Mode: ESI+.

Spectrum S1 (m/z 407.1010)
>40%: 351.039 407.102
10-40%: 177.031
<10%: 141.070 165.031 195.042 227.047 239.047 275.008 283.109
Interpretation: Ion formula probably C16H25O8P2+. Observed at 4.4 min.
Ranked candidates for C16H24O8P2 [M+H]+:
- 14% COP1(=O)OCC2(CO1)COP(=O)(Oc1ccc(C(C)(C)C)cc1)OC2 (in silico)
- 86% something else
Fragment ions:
- m/z 141.070 C11H9+
- m/z 165.031 C5H10O4P+
- m/z 177.031 C6H10O4P+
- m/z 351.039 C12H17O8P2+ (C4H8 lost)
- m/z 407.102 C16H25O8P2+ precursor

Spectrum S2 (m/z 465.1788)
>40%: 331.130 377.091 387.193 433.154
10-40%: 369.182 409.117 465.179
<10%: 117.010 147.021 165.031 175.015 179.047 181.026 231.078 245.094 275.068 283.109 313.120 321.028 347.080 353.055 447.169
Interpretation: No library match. Ranked ion formulas (unconfirmed): C24H25N4O6+ 0.28; C21H29N4O6S+ 0.08. Precursor loses CH4O to 433.154, C4H8 to 409.117. Observed at 3.6 min.

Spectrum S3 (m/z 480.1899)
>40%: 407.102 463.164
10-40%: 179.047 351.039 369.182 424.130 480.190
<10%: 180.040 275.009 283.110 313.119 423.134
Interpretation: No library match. Ranked ion formulas (unconfirmed): C29H26N3O4+ 0.34; C27H27N3NaO4+ 0.19. Precursor loses NH3 to 463.164, C4H8 to 424.130. Observed at 4.4 min.

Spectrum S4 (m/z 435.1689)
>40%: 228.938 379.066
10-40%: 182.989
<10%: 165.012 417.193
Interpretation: Ion formula probably C19H33O7P2+. A better scan would help confirm this. Much of the strong signal is not assigned to this ion. Observed at 4.8 min.

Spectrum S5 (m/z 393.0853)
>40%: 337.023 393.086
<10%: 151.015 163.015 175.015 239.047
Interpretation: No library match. Ranked ion formulas (unconfirmed): C16H17N4O6S+ 0.11. Precursor loses C4H8 to 337.023. Observed at 4.9 min.

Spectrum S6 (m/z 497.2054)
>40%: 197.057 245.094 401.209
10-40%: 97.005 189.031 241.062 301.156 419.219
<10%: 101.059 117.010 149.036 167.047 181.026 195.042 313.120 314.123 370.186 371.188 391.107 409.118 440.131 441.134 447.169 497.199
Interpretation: Ion formula probably C21H39O9P2+. Observed at 4.3 min.
Fragment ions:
- m/z 97.005 CH6O3P+
- m/z 149.036 C5H10O3P+
- m/z 167.047 C5H12O4P+
- m/z 189.031 C7H10O4P+
- m/z 197.057 C6H14O5P+
- m/z 241.062 C11H14O4P+
- m/z 245.094 C11H18O4P+
- m/z 301.156 C15H26O4P+
- m/z 401.209 C20H34O6P+ (CH5O3P lost)
- m/z 447.169 C20H33O7P2+ (CH6O2 lost)

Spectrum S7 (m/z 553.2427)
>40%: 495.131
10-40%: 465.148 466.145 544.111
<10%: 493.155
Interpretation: Ion formula probably C29H38NaO9+. A better scan would help confirm this. Much of the strong signal is not assigned to this ion. Observed at 4.4 min.

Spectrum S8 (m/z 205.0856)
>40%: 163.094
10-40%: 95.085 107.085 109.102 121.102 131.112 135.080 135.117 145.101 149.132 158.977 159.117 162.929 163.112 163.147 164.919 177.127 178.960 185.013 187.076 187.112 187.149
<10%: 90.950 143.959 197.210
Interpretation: Ion formula probably C12H13O3+. Observed at 3.2 min.

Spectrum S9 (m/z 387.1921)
>40%: 331.130
10-40%: 175.015 387.193
<10%: 231.078 275.068
Interpretation: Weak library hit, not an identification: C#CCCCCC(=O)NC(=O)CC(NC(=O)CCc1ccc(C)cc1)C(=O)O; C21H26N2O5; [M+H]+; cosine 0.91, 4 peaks. Ranked ion formulas (unconfirmed): C21H27N2O5+ 0.51; C19H32O6P+ 0.25. Top candidate: [M+H]+ of C21H26N2O5. If C21H27N2O5+: fragment formulas: 331.130 C17H19N2O5+, 275.068 C13H11N2O5+, 231.078 C12H11N2O3+. Precursor loses C4H8 to 331.130. Observed at 4.2 min.

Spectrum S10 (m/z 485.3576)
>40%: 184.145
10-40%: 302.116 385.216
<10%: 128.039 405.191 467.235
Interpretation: Ion formula probably C26H49N2O6+. A better scan would help confirm this. Observed at 3.5 min.

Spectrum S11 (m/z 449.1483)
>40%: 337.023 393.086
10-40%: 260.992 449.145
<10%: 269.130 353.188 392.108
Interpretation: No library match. Ranked ion formulas (unconfirmed): C21H26N2O7P+ 0.15. Precursor loses C4H8 to 393.086. Observed at 3.6 min.

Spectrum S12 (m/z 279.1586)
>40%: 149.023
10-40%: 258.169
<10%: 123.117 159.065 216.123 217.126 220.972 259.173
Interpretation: Likely formula C16H22O4 ([M+H]+, ion C16H23O4+). Likely class: Benzene and substituted derivatives. A better scan would help confirm this. Observed at 3.3 min.
Ranked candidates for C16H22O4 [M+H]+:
- 31% Dibutyl phthalate, CCCCOC(=O)c1ccccc1C(=O)OCCCC
- 6% Diisobutyl phthalate, CC(C)COC(=O)c1ccccc1C(=O)OCC(C)C
- 6% Octyl hydrogen phthalate, CCCCCCCCOC(=O)c1ccccc1C(=O)O
- 57% something else
Fragment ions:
- m/z 123.117 C9H15+
- m/z 149.023 C8H5O3+

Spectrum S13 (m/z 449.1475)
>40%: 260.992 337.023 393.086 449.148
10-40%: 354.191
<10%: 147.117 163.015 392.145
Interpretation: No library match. Ranked ion formulas (unconfirmed): C21H26N2O7P+ 0.22. Precursor loses C4H8 to 393.086. Observed at 4.7 min.

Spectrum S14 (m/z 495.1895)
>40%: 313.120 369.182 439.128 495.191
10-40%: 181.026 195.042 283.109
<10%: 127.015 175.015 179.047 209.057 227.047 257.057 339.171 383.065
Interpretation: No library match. Ranked ion formulas (unconfirmed): C21H37O9P2+ 0.13. Precursor loses C4H8 to 439.128. Observed at 4.6 min.

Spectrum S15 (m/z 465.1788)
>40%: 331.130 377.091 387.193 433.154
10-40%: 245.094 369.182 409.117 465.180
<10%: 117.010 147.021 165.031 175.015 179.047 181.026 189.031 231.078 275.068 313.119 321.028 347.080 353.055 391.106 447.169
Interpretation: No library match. Ranked ion formulas (unconfirmed): C24H25N4O6+ 0.29; C21H29N4O6S+ 0.08. Precursor loses CH4O to 433.154, C4H8 to 409.117. Observed at 4.6 min.

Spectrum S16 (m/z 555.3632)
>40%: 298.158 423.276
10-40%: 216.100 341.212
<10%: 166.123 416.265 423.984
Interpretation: Likely formula C29H50N2O8 ([M+H]+, ion C29H51N2O8+). A better scan would help confirm this. Observed at 3.4 min.
Fragment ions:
- m/z 166.123 C10H16NO+
- m/z 298.158 C22H20N+
- m/z 423.276 C24H39O6+

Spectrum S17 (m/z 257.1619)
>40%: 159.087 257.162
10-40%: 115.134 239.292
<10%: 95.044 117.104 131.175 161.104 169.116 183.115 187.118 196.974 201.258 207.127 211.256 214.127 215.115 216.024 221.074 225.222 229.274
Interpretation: Ion formula probably C14H22N2NaO+. This ion alone may not settle the call. Much of the strong signal is not assigned to this ion. Observed at 4.2 min.

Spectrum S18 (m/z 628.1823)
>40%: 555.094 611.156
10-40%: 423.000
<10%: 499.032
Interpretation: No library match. Ranked ion formulas (unconfirmed): C22H34N3O18+ 0.40; C34H30NO11+ 0.22. Precursor loses NH3 to 611.156. Observed at 4.1 min.

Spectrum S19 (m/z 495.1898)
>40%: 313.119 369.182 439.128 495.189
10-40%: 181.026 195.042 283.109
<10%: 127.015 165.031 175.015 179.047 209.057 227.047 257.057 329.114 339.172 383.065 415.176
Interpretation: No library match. Ranked ion formulas (unconfirmed): C21H37O9P2+ 0.14. Precursor loses C4H8 to 439.128. Observed at 3.9 min.

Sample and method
Acquired on: LTQ Velos ETD
Run type: pooled QC
Method: lipidomics LC-MS/MS positive mode
Title: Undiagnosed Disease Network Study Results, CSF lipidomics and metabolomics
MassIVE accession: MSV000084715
